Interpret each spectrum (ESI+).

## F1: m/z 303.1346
strong (>30%): 303.132 [C14H20N2NaO4+ (precursor)]
medium (5-30%): 258.110 [C13H17NNaO3+ (loss of CH3NO)] 70.065 [C4H8N+] 259.114 130.066 [C9H8N+]
weak (<5%): 159.091 [C10H11N2+] 211.087 [C13H11N2O+ (loss of CH9NaO3)] 285.118 84.082 [C5H10N+] 160.097 [C7H14NO3+]
Interpretation: Best ion formula, uncertain: C14H20N2NaO4+. This ion alone may not settle the call. Confidence 0.78. Retention time: 842 s.

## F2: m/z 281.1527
strong (>30%): 70.065 [C4H8N+] 236.128 [C13H18NO3+ (loss of CH3NO)] 116.070 [C5H10NO2+] 88.075 [C4H10NO+] 71.049 [C4H7O+]
medium (5-30%): 190.124 [C12H16NO+ (loss of C2H5NO3)] 279.093 98.060 [C5H8NO+] 196.065 121.065 [C8H9O+]
Interpretation: Best ion formula, uncertain: C14H21N2O4+. Confidence 0.79. Retention time: 843 s.
Chance of each structure for C14H20N2O4 [M+H]+: 0.16 NCCCC(NC(Cc1ccccc1)C(=O)O)C(=O)O; 0.07 2-amino-5-[[2-(4-methoxyphenyl)acetyl]amino]pentanoic acid, COc1ccc(CC(=O)NCCCC(N)C(=O)O)cc1; 0.03 NCCCC(NC(=O)CCc1ccc(O)cc1)C(=O)O (in silico); 0.74 not listed

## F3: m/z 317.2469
strong (>30%): 84.081 [C5H10N+] 129.103 [C6H13N2O+] 299.233 [C16H31N2O3+ (loss of H2O)] 70.065 [C4H8N+]
medium (5-30%): 130.086 [C6H12NO2+] 147.113 [C6H15N2O2+] 202.108 [C9H16NO4+] 86.096 [C5H12N+] 236.201 [C15H26NO+ (loss of CH7NO3)] 142.087 [C7H12NO2+]
Interpretation: [M+H]+ of C16H32N2O4; a weak lead is 3-hydroxydecanoyl lysine, CCCCCCCC(O)CC(=O)NC(CCCCN)C(=O)O or something close to it. This structure is predicted, not taken from a compound database. Confidence 0.50. Retention time: 847 s.
Chance of each structure for C16H32N2O4 [M+H]+: 0.50 3-hydroxydecanoyl lysine, CCCCCCCC(O)CC(=O)NC(CCCCN)C(=O)O (in silico); 0.50 not listed

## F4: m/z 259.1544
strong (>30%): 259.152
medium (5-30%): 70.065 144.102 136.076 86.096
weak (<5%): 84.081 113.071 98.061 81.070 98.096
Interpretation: Fragments with one fitting formula: 113.071 C5H9N2O+, 98.096 C6H12N+, 98.061 C5H8NO+, 86.096 C5H12N+, 84.081 C5H10N+, 81.070 C6H9+, 70.065 C4H8N+. Commonly read as 86.096 (leucine or isoleucine immonium), 84.081 (lysine or pipecolate immonium), 70.065 (proline immonium), though other structures fit. Retention time: 848 s.

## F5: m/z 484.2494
strong (>30%): 303.170 [C17H23N2O3+] 438.239 [C25H32N3O4+ (loss of CH2O2)]
medium (5-30%): 439.242 222.077 [C11H12NO4+] 365.149 [C21H21N2O4+] 304.174 208.097 [C11H14NO3+] 162.091 [C10H12NO+] 421.211 [C25H29N2O4+ (loss of CH5NO2)] 275.176 [C16H23N2O2+]
Interpretation: Ion C26H34N3O6+, likely [M+H]+ of C26H33N3O6; structure open. Confidence 0.85. Retention time: 849 s.

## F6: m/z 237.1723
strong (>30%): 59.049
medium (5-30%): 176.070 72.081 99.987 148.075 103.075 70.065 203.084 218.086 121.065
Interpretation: Tentative formulas, best first: C12H21N4O+ 0.53. If right, neutral C12H20N4O, [M+H]+. Under C12H21N4O+: fragments: 121.065 C8H9O+, 72.081 C4H10N+, 70.065 C4H8N+, 59.049 C3H7O+. Retention time: 850 s.

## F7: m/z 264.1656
strong (>30%): 71.049 [C4H7O+] 85.065 [C5H9O+] 109.101 [C8H13+] 133.101 [C10H13+] 81.070 [C6H9+] 67.054 [C5H7+] 151.112 [C10H15O+] 107.086 [C8H11+] 70.064
medium (5-30%): 187.116 [C10H19OS+ (loss of C2H7NO2)]
Interpretation: Best ion formula, uncertain: C12H26NO3S+. Confidence 0.65. Retention time: 854 s.

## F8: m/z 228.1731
strong (>30%): 72.081 [C4H10N+] 181.097 86.096 [C5H12N+]
medium (5-30%): 228.171 [C11H22N3O2+ (precursor)] 158.097 137.096 [C9H13O+ (loss of C2H9N3O)] 95.086 [C7H11+] 70.065 [C4H8N+] 172.134 [C9H18NO2+ (loss of C2H4N2)] 119.086 [C9H11+]
Interpretation: Best ion formula, uncertain: C11H22N3O2+. The call may need more than this one scan. Confidence 0.62. Retention time: 856 s.

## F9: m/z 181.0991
strong (>30%): 181.097 [C9H13N2O2+ (precursor)] 125.071 [C6H9N2O+ (loss of C3H4O)] 70.065 [C4H8N+] 138.011 97.969
medium (5-30%): 166.005 135.092 [C8H11N2+ (loss of CH2O2)] 113.963 162.129 120.080 [C8H10N+ (loss of CH3NO2)]
Interpretation: Best ion formula, uncertain: C9H13N2O2+. Confidence 0.88. Retention time: 856 s.

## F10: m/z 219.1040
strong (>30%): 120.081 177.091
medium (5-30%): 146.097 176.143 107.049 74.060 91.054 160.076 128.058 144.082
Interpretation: Mass differences fit C2H2O to 177.091. Fragments with one fitting formula: 144.082 C10H10N+. Retention time: 859 s.

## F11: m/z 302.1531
strong (>30%): 70.065 [C4H8N+]
medium (5-30%): 188.071 [C11H10NO2+] 249.171 277.165 259.144 [C15H19N2O2+ (loss of HNCO)] 130.065 [C9H8N+] 136.087 [C7H10N3+] 116.070 [C5H10NO2+] 86.096 [C5H12N+] 190.087 [C11H12NO2+]
Interpretation: Ion C16H20N3O3+, likely [M+H]+ of C16H19N3O3; structure open. Confidence 0.71. Retention time: 860 s.
Chance of each structure for C16H19N3O3 [M+H]+: 0.29 prolyltryptophan, O=C(O)C(Cc1c[nH]c2ccccc12)NC(=O)C1CCCN1; 0.71 not listed

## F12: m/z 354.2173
strong (>30%): 295.166 [C15H23N2O4+ (loss of CH5N3)] 354.214 [C16H28N5O4+ (precursor)]
medium (5-30%): 294.182 [C15H24N3O3+ (loss of CH4N2O)] 296.169 249.160 [C14H21N2O2+] 225.124 [C11H17N2O3+] 206.093 [C10H12N3O2+] 241.131 [C10H17N4O3+] 253.118 [C12H17N2O4+] 70.065 [C4H8N+]
Interpretation: Ion C16H28N5O4+, likely [M+H]+ of C16H27N5O4; structure open. Confidence 0.83. Retention time: 861 s.

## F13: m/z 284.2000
strong (>30%): 284.197 [C14H26N3O3+ (precursor)]
medium (5-30%): 222.198 [C13H24N3+ (loss of CH2O3)] 249.160 [C14H21N2O2+ (loss of H2O + NH3)] 196.181 [C11H22N3+ (loss of C3H4O3)] 231.150 [C14H19N2O+ (loss of 2 H2O + NH3)] 224.167 117.073 207.149 [C12H19N2O+ (loss of C2H7NO2)] 242.175 [C13H24NO3+ (loss of CH2N2)] 255.165
Interpretation: Best ion formula, uncertain: C14H26N3O3+. Confidence 0.69. Retention time: 862 s.

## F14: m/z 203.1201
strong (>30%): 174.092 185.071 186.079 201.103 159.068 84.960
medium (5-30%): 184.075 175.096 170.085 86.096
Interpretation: Ion C12H15N2O+, likely [M+H]+ of C12H14N2O; structure open. Retention time: 870 s.

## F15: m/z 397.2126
strong (>30%): 116.071 [C5H10NO2+] 86.096 [C5H12N+]
medium (5-30%): 70.065 [C4H8N+] 117.074
weak (<5%): 229.154 254.150 235.118 255.099 243.120
Interpretation: Ion C18H29N4O6+, likely [M+H]+ of C18H28N4O6; structure open. Confidence 0.87. Retention time: 871 s.
Chance of each structure for C18H28N4O6 [M+H]+: 0.14 CC(C)CC(NC(=O)CNC(=O)C1CCC(=O)N1)C(=O)N1CCCC1C(=O)O (in silico); 0.06 CCC(C)C(NC(=O)CNC(=O)C1CCC(=O)N1)C(=O)N1CCCC1C(=O)O (in silico); 0.80 not listed

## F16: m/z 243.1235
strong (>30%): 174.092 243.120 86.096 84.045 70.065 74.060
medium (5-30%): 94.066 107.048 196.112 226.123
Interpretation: Fragments with one fitting formula: 94.066 C6H8N+, 86.096 C5H12N+, 84.045 C4H6NO+, 74.060 C3H8NO+, 70.065 C4H8N+. Commonly read as 86.096 (leucine or isoleucine immonium), 84.045 (glutamate or glutamine fragment), 70.065 (proline immonium), though other structures fit. Retention time: 872 s.

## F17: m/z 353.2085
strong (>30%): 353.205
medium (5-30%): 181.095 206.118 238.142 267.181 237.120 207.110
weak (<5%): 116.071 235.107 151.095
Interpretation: Fragments with one fitting formula: 116.071 C5H10NO2+. Retention time: 878 s.

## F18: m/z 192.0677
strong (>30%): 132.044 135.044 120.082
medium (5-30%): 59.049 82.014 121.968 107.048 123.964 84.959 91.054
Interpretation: Ion C10H10NO3+, likely [M+H]+ of C10H9NO3; structure open. Retention time: 878 s.

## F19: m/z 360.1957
strong (>30%): 217.134 [C13H17N2O+] 70.065 [C4H8N+] 218.103 84.081 [C5H10N+]
medium (5-30%): 195.113 [C10H15N2O2+] 218.137 116.070 [C5H10NO2+] 263.140 [C14H19N2O3+ (loss of C5H7NO)] 120.081 [C8H10N+] 201.102 [C12H13N2O+]
Interpretation: Ion C19H26N3O4+, likely [M+H]+ of C19H25N3O4; structure open. Confidence 0.84. Retention time: 881 s.
Chance of each structure for C19H25N3O4 [M+H]+: 0.38 Phe-Pro-Pro, NC(Cc1ccccc1)C(=O)N1CCCC1C(=O)N1CCCC1C(=O)O; 0.14 Pro-Phe-Pro, O=C(NC(Cc1ccccc1)C(=O)N1CCCC1C(=O)O)C1CCCN1; 0.04 Pro-Pro-Phe, O=C(O)C(Cc1ccccc1)NC(=O)C1CCCN1C(=O)C1CCCN1; 0.44 not listed

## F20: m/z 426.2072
strong (>30%): 120.081 [C8H10N+] 136.076 [C8H10NO+] 116.071 [C5H10NO2+] 283.145 [C17H19N2O2+] 70.065 [C4H8N+]
medium (5-30%): 215.139 [C10H19N2O3+] 279.134 [C14H19N2O4+] 284.148 121.085 137.080
Interpretation: Likely Phe-Tyr-Pro, NC(Cc1ccccc1)C(=O)NC(Cc1ccc(O)cc1)C(=O)N1CCCC1C(=O)O or a close isomer (C23H27N3O5, [M+H]+). Likely class: Carboxylic acids and derivatives. Confidence 0.74. Retention time: 884 s.
Chance of each structure for C23H27N3O5 [M+H]+: 0.74 Phe-Tyr-Pro, NC(Cc1ccccc1)C(=O)NC(Cc1ccc(O)cc1)C(=O)N1CCCC1C(=O)O; 0.26 not listed

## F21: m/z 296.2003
strong (>30%): 132.045 [C8H6NO+] 296.198 [C15H26N3O3+ (precursor)] 192.066 74.071 190.050 115.110 87.079 198.092 169.158 73.063
Interpretation: Best ion formula, uncertain: C15H26N3O3+. This ion alone may not settle the call. Confidence 0.65. Retention time: 887 s.

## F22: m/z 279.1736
strong (>30%): 120.081 [C8H10N+]
medium (5-30%): 136.076 [C8H10NO+] 121.084 107.049 [C7H7O+] 86.097 [C5H12N+] 204.138 [C13H18NO+ (loss of C2H5NO2)] 201.046
weak (<5%): 219.057 103.054 213.104
Interpretation: [M+H]+ of C15H22N2O3; a weak lead is Phenylalanylisoleucine, CCC(C)C(NC(=O)C(N)Cc1ccccc1)C(=O)O or something close to it. Confidence 0.54. Retention time: 889 s.
Chance of each structure for C15H22N2O3 [M+H]+: 0.15 Phenylalanylisoleucine, CCC(C)C(NC(=O)C(N)Cc1ccccc1)C(=O)O; 0.11 H-Phe-Leu-OH, CC(C)CC(NC(=O)C(N)Cc1ccccc1)C(=O)O; 0.74 not listed

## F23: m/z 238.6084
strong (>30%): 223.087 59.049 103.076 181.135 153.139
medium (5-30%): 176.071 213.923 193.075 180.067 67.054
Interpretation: Unassigned. Retention time: 890 s.

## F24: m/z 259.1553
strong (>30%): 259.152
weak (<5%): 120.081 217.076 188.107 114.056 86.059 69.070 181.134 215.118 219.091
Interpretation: Fragments with one fitting formula: 120.081 C8H10N+, 86.059 C4H8NO+, 69.070 C5H9+. Commonly read as 120.081 (phenylalanine immonium), though other structures fit. Retention time: 892 s.

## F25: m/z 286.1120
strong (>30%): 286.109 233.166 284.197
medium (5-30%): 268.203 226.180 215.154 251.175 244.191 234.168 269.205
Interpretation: Unknown. Retention time: 893 s.

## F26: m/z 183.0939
strong (>30%): 183.092 [C12H11N2+ (precursor)]
weak (<5%): 115.054 [C9H7+ (loss of C3H4N2)] 144.081 [C10H10N+ (loss of C2HN)] 99.055 69.070 142.065 [C10H8N+ (loss of C2H3N)] 87.055 68.050 [C4H6N+] 168.068 [C11H8N2+•] 86.096
Interpretation: Best ion formula, uncertain: C12H11N2+. The call may need more than this one scan. Confidence 0.64. Retention time: 896 s.

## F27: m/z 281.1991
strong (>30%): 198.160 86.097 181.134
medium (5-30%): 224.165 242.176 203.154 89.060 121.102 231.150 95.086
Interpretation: Tentative formulas, best first: C14H25N4O2+ 0.20. Fragments with one fitting formula: 121.102 C9H13+, 95.086 C7H11+, 89.060 C4H9O2+, 86.097 C5H12N+. Commonly read as 86.097 (leucine or isoleucine immonium), though other structures fit. Retention time: 900 s.

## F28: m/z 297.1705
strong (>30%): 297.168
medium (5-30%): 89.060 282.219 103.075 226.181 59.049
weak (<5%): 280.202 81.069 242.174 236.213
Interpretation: Fragments with one fitting formula: 89.060 C4H9O2+, 81.069 C6H9+, 59.049 C3H7O+. Commonly read as 89.060 (polyethylene glycol unit), though other structures fit. Retention time: 903 s.

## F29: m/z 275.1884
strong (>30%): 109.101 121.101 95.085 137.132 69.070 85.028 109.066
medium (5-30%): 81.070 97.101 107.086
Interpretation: Fragments with one fitting formula: 137.132 C10H17+, 109.101 C8H13+, 97.101 C7H13+, 95.085 C7H11+, 81.070 C6H9+, 69.070 C5H9+. Retention time: 906 s.

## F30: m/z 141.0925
strong (>30%): 85.065 [C5H9O+ (loss of C3H4O)] 67.054 [C5H7+ (loss of C3H6O2)] 95.086 [C7H11+ (loss of CH2O2)]
medium (5-30%): 126.031 113.029 93.070 [C7H9+ (loss of CH4O2)] 65.038 [C5H5+ (loss of C3H8O2)] 86.068 81.070 [C6H9+ (loss of C2H4O2)] 79.054 [C6H7+ (loss of C2H6O2)]
Interpretation: Ion C8H13O2+, likely [M+H]+ of C8H12O2; structure open. Confidence 0.83. Retention time: 906 s.

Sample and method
Organism: Nocardia
MS platform: maXis
Preparation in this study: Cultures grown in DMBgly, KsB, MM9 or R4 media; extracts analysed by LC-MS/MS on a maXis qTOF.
Strain: IFM0406
Medium: MM9
Title: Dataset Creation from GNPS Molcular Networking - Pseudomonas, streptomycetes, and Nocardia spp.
